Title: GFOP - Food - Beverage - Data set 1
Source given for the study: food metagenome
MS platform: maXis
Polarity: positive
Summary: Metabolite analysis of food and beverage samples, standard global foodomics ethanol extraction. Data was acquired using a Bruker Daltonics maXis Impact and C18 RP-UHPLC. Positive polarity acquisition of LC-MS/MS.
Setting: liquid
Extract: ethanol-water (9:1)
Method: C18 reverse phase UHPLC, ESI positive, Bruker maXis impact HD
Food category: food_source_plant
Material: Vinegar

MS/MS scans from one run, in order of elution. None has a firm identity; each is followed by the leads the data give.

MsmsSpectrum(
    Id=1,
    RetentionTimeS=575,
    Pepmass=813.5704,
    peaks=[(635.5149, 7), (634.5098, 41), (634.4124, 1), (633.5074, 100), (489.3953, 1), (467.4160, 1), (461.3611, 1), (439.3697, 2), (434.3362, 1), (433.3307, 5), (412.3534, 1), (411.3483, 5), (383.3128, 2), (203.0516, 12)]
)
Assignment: Mass differences fit C6H12O6 to 633.5074. Tentatively the lipid PC 36:5;O (C44H78NO9P, [M+NH4]+). This ion alone may not settle the call.

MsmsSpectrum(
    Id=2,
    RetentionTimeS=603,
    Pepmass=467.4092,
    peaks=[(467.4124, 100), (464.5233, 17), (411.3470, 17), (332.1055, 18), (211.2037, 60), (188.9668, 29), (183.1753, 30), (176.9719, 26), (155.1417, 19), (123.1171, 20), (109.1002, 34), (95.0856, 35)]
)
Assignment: Mass differences fit C4H8 to 411.3470. Tentative composition C29H55O4+.

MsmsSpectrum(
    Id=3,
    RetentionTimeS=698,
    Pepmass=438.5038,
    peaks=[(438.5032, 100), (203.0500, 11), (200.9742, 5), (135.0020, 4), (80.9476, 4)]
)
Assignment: Tentative composition C30H64N+. This scan alone may not settle the call.

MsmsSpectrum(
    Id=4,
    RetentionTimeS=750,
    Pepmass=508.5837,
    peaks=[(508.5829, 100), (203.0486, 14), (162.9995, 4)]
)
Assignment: Tentative composition C35H74N+. This scan alone may not settle the call.

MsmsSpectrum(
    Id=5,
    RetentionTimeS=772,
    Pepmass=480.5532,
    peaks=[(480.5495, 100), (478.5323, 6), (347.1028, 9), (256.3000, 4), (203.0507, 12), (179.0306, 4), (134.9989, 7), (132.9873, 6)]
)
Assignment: Tentative composition C33H70N+. This scan alone may not settle the call.
